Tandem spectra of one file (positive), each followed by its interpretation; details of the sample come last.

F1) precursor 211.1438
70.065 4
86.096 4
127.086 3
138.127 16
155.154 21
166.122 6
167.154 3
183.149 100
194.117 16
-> Ion C11H19N2O2+, likely [M+H]+ of C11H18N2O2; structure open. Estimated probability 0.86. It comes off at 1073 s.
Annotated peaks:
- 70.065 C4H8N+
- 86.096 C5H12N+
- 138.127 C9H16N+ (C2H3NO2 lost)
- 155.154 C9H19N2+ (C2O2 lost)
- 166.122 C10H16NO+ (CH3NO lost)
- 183.149 C10H19N2O+ (CO lost)
- 194.117 C11H16NO2+ (NH3 lost)

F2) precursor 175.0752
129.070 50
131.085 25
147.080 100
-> Ion formula probably C11H11O2+. Estimated probability 0.71. It comes off at 1075 s.
Annotated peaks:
- 129.070 C10H9+ (CH2O2 lost)
- 131.085 C10H11+ (CO2 lost)
- 147.080 C10H11O+ (CO lost)

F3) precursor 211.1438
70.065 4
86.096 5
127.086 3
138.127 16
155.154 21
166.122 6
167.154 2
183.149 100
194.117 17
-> Ion C11H19N2O2+, likely [M+H]+ of C11H18N2O2; structure open. Estimated probability 0.86. It comes off at 1077 s.
Annotated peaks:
- 70.065 C4H8N+
- 86.096 C5H12N+
- 138.127 C9H16N+ (C2H3NO2 lost)
- 155.154 C9H19N2+ (C2O2 lost)
- 166.122 C10H16NO+ (CH3NO lost)
- 183.149 C10H19N2O+ (CO lost)
- 194.117 C11H16NO2+ (NH3 lost)

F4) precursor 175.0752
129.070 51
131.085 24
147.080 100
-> Ion formula probably C11H11O2+. Estimated probability 0.71. It comes off at 1079 s.
Annotated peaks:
- 129.070 C10H9+ (CH2O2 lost)
- 131.085 C10H11+ (CO2 lost)
- 147.080 C10H11O+ (CO lost)

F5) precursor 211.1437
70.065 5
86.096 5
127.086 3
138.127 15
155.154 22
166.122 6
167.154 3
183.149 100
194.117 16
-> Ion C11H19N2O2+, likely [M+H]+ of C11H18N2O2; structure open. Estimated probability 0.86. It comes off at 1081 s.
Annotated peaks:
- 70.065 C4H8N+
- 86.096 C5H12N+
- 138.127 C9H16N+ (C2H3NO2 lost)
- 155.154 C9H19N2+ (C2O2 lost)
- 166.122 C10H16NO+ (CH3NO lost)
- 183.149 C10H19N2O+ (CO lost)
- 194.117 C11H16NO2+ (NH3 lost)

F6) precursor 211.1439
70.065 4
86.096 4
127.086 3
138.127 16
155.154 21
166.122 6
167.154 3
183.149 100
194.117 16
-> Ion C11H19N2O2+, likely [M+H]+ of C11H18N2O2; structure open. Estimated probability 0.86. It comes off at 1085 s.
Annotated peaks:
- 86.096 C5H12N+
- 138.127 C9H16N+ (C2H3NO2 lost)
- 155.154 C9H19N2+ (C2O2 lost)
- 166.122 C10H16NO+ (CH3NO lost)
- 183.149 C10H19N2O+ (CO lost)
- 194.117 C11H16NO2+ (NH3 lost)

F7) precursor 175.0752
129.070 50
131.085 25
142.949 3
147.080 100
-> Ion formula probably C11H11O2+. Estimated probability 0.71. It comes off at 1087 s.
Annotated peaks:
- 129.070 C10H9+ (CH2O2 lost)
- 131.085 C10H11+ (CO2 lost)
- 147.080 C10H11O+ (CO lost)

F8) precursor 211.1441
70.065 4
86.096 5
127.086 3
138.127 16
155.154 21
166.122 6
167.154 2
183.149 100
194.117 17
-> Ion C11H19N2O2+, likely [M+H]+ of C11H18N2O2; structure open. Estimated probability 0.86. It comes off at 1089 s.
Annotated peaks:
- 70.065 C4H8N+
- 86.096 C5H12N+
- 138.127 C9H16N+ (C2H3NO2 lost)
- 155.154 C9H19N2+ (C2O2 lost)
- 166.122 C10H16NO+ (CH3NO lost)
- 183.149 C10H19N2O+ (CO lost)
- 194.117 C11H16NO2+ (NH3 lost)

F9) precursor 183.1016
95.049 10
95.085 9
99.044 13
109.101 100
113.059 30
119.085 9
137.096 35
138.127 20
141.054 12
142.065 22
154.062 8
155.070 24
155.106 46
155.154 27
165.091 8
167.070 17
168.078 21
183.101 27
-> Ion C10H15O3+, likely [M+H]+ of C10H14O3; structure open. Estimated probability 0.84. It comes off at 1090 s.
Annotated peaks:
- 95.049 C6H7O+ (C4H8O2 lost)
- 95.085 C7H11+ (C3H4O3 lost)
- 99.044 C5H7O2+ (C5H8O lost)
- 109.101 C8H13+ (C2H2O3 lost)
- 113.059 C6H9O2+ (C4H6O lost)
- 119.085 C9H11+ (CH2O2 + H2O lost)
- 137.096 C9H13O+ (CH2O2 lost)
- 141.054 C7H9O3+ (C3H6 lost)
- 155.070 C8H11O3+ (C2H4 lost)
- 155.106 C9H15O2+ (CO lost)
- 165.091 C10H13O2+ (H2O lost)
- 167.070 C9H11O3+ (CH4 lost)
- 168.078 C9H12O3+•
- 183.101 C10H15O3+ precursor

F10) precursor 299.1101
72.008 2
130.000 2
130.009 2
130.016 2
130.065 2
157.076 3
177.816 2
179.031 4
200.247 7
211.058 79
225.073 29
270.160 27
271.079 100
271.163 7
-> [M+Na]+ of C12H20O7, probably Triethyl citrate, CCOC(=O)CC(O)(CC(=O)OCC)C(=O)OCC. Class: Carboxylic acids and derivatives. A better scan would help confirm this. Estimated probability 0.86. It comes off at 1092 s.
Annotated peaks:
- 179.031 C7H8NaO4+
- 211.058 C8H12NaO5+ (C4H8O2 lost)
- 225.073 C9H14NaO5+ (C3H6O2 lost)
- 271.079 C10H16NaO7+ (C2H4 lost)
Structure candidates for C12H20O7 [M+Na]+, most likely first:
- Triethyl citrate, CCOC(=O)CC(O)(CC(=O)OCC)C(=O)OCC, p=0.86
- none of these, p=0.14

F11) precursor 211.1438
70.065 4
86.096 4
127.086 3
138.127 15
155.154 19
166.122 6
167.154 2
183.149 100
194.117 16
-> Ion C11H19N2O2+, likely [M+H]+ of C11H18N2O2; structure open. Class: Carboxylic acids and derivatives. Estimated probability 0.86. It comes off at 1093 s.
Annotated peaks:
- 138.127 C9H16N+ (C2H3NO2 lost)
- 155.154 C9H19N2+ (C2O2 lost)
- 166.122 C10H16NO+ (CH3NO lost)
- 183.149 C10H19N2O+ (CO lost)
- 194.117 C11H16NO2+ (NH3 lost)

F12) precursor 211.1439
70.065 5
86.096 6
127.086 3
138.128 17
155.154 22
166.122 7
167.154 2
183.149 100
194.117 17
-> Ion C11H19N2O2+, likely [M+H]+ of C11H18N2O2; structure open. Estimated probability 0.86. It comes off at 1097 s.
Annotated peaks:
- 70.065 C4H8N+
- 86.096 C5H12N+
- 138.128 C9H16N+ (C2H3NO2 lost)
- 155.154 C9H19N2+ (C2O2 lost)
- 166.122 C10H16NO+ (CH3NO lost)
- 183.149 C10H19N2O+ (CO lost)
- 194.117 C11H16NO2+ (NH3 lost)

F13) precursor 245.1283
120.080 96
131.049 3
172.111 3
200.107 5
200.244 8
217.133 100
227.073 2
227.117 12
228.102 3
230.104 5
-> [M+H]+ of C14H16N2O2; a weak lead is cyclo(L-Phe-D-Pro), O=C1NC(Cc2ccccc2)C(=O)N2CCCC12 or something close to it. Class: Carboxylic acids and derivatives. Estimated probability 0.65. It comes off at 1099 s.
Annotated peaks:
- 120.080 C8H10N+
- 200.107 C13H14NO+ (CH3NO lost)
- 217.133 C13H17N2O+ (CO lost)
- 227.117 C14H15N2O+ (H2O lost)
Structure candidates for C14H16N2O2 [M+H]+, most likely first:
- cyclo(L-Phe-D-Pro), O=C1NC(Cc2ccccc2)C(=O)N2CCCC12, p=0.47
- none of these, p=0.53

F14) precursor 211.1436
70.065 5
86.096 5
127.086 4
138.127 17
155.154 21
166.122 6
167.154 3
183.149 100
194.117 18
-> Ion C11H19N2O2+, likely [M+H]+ of C11H18N2O2; structure open. Class: Carboxylic acids and derivatives. Estimated probability 0.86. It comes off at 1105 s.
Annotated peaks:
- 70.065 C4H8N+
- 86.096 C5H12N+
- 138.127 C9H16N+ (C2H3NO2 lost)
- 155.154 C9H19N2+ (C2O2 lost)
- 166.122 C10H16NO+ (CH3NO lost)
- 183.149 C10H19N2O+ (CO lost)
- 194.117 C11H16NO2+ (NH3 lost)

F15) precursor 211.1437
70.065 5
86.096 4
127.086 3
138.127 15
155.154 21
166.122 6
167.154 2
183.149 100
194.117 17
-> Ion C11H19N2O2+, likely [M+H]+ of C11H18N2O2; structure open. Estimated probability 0.86. It comes off at 1109 s.
Annotated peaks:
- 70.065 C4H8N+
- 86.096 C5H12N+
- 138.127 C9H16N+ (C2H3NO2 lost)
- 155.154 C9H19N2+ (C2O2 lost)
- 166.122 C10H16NO+ (CH3NO lost)
- 183.149 C10H19N2O+ (CO lost)
- 194.117 C11H16NO2+ (NH3 lost)

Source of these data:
Organism: Streptomyces tendae
Acquired on: LTQ Orbitrap XL
Medium: AM3 medium with 3% sea salt
Method: LTQ Orbitrap XL
Genome: PRJNA600621
Material: culture supernatant extract
Extract: ethyl acetate
Strain: VITAKN
Dataset: Streptomyces tendae VITAKN with quorum sensing inhibitory activity
Keywords: Streptomyces tendae VITAKN
Repository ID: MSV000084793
